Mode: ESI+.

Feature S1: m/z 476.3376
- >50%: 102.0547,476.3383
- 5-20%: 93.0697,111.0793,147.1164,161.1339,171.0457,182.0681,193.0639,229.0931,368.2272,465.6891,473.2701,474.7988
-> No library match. Candidate ion formulas, none certain: C28H46NO5+ (score 0.43, explains 44%). By mass alone: 147.1164 C11H15+, 102.0547 C4H8NO2+, 93.0697 C7H9+. RT 4.7 min.

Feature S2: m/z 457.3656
- >50%: 439.3565 [C30H47O2+]
- 20-50%: 440.3596
- 5-20%: 95.0848 [C7H11+],119.0837,121.0998 [C9H13+],149.1342,161.1321 [C12H17+],205.1968,217.1901,221.1537,235.1703,243.2109,339.3256 [C22H43O2+],343.2689
-> Ion formula probably C30H49O3+. RT 8.5 min.
Ranked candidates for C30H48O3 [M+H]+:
  Bryonolic acid, CC1(C(=O)O)CCC2(C)CCC3(C)C4=C(CCC3(C)C2C1)C1(C)CCC(O)C(C)(C)C1CC4 (10%)
  Masticadienolic acid, CC(=CCCC(C)C1CCC2(C)C3=CCC4C(C)(C)C(O)CCC4(C)C3CCC12C)C(=O)O (6%)
  Oleanolic acid, CC1(C)CCC2(C(=O)O)CCC3(C)C(=CCC4C5(C)CCC(O)C(C)(C)C5CCC43C)C2C1 (4%)
  other (80%)

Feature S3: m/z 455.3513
- >50%: 437.3413 [C30H45O2+],455.3489 [C30H47O3+ precursor]
- 20-50%: 255.2094 [C19H27+],438.3421
- 5-20%: 159.1131,171.1171,185.1314 [C14H17+],187.1467 [C14H19+],221.1521 [C14H21O2+],241.1976,299.2022,301.1761,437.4215,453.3529
-> C30H47O3+; most likely C30H46O3 as [M+H]+. No structure assigned. RT 8.3 min.

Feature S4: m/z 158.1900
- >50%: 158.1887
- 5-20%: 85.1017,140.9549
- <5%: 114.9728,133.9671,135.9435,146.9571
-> Ion formula probably C10H24N+. RT 4.2 min.

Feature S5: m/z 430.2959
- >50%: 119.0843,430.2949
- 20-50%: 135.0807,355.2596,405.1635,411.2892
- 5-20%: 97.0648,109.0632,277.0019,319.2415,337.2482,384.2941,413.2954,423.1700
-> Ion formula probably C26H40NO4+. This scan alone may not settle the call. RT 5.2 min.

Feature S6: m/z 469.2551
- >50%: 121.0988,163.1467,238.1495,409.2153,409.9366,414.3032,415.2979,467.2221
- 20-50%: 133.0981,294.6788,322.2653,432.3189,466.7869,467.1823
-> Ion formula probably C26H38NaO6+. Some main peaks are unassigned, so the spectrum may be mixed. RT 4.7 min.

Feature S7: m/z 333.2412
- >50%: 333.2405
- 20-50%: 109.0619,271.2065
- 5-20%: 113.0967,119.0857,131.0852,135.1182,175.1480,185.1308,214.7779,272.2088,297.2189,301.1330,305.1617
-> Ion formula probably C21H33O3+. This scan alone may not settle the call. RT 4.5 min.

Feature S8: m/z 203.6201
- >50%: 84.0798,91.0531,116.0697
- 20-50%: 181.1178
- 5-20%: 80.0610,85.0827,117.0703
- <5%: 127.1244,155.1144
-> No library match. No formula scored well. RT 2.4 min.

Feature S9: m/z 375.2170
- >50%: 311.2000 [C21H27O2+],329.2109 [C21H29O3+],357.2046 [C22H29O4+]
- 20-50%: 293.1907,312.2041,330.2150,358.2071,375.2197
- 5-20%: 187.1123,265.1648,269.1908,271.1672 [C18H23O2+],331.2241 [C21H31O3+],359.2201
-> C22H31O5+; most likely C22H30O5 as [M+H]+. No structure assigned. This scan alone may not settle the call. RT 3.5 min.

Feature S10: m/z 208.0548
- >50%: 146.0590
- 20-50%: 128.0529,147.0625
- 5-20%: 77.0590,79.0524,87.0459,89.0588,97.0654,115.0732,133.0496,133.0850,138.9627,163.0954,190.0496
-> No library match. No formula scored well. RT 1.0 min.

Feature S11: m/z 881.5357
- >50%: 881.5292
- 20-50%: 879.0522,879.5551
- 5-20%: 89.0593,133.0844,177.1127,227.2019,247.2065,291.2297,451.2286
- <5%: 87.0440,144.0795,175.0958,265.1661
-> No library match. No formula scored well. By mass alone: 144.0795 C10H10N+, 89.0593 C4H9O2+, 87.0440 C4H7O2+. RT 6.2 min.

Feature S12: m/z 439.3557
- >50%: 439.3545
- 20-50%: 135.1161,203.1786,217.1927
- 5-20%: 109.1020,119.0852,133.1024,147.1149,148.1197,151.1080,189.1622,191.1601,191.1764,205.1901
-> Composition C30H47O2+; not identified further. RT 7.5 min.

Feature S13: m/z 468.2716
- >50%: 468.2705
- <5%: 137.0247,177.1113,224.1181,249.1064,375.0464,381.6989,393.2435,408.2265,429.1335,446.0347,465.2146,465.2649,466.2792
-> Composition C26H39NNaO5+; not identified further. This ion alone may not settle the call. RT 4.6 min.

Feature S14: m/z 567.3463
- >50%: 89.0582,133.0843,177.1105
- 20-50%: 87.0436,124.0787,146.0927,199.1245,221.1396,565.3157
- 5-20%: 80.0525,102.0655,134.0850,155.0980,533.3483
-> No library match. No formula scored well. By mass alone: 102.0655 C3H8N3O+, 87.0436 C4H7O2+. RT 4.1 min.

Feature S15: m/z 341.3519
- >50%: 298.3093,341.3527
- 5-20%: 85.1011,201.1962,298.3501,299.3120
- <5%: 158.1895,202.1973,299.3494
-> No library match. No formula scored well. By mass alone: 158.1895 C10H24N+, 85.1011 C6H13+. RT 8.2 min.

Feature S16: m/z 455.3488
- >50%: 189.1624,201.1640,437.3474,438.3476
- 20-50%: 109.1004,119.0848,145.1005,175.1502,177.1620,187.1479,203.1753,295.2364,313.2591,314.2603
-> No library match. No formula scored well. By mass alone: 145.1005 C11H13+, 119.0848 C9H11+, 109.1004 C8H13+. RT 6.5 min.

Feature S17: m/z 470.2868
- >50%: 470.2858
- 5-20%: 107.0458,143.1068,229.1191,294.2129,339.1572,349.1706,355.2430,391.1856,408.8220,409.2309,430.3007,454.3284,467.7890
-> Ion formula probably C26H41NNaO5+. This scan alone may not settle the call. RT 4.5 min.

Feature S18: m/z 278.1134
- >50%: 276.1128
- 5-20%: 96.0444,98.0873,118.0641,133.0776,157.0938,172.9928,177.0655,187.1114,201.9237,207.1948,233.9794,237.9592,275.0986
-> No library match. No formula scored well. By mass alone: 118.0641 C8H8N+, 96.0444 C5H6NO+. RT 1.9 min.

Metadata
Organism or sample type: Homo sapiens
Instrument: maXis
Study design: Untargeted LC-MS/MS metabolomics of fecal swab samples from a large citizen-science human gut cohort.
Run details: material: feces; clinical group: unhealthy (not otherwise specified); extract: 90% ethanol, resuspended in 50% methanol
Study: AmericanGut3K dataset
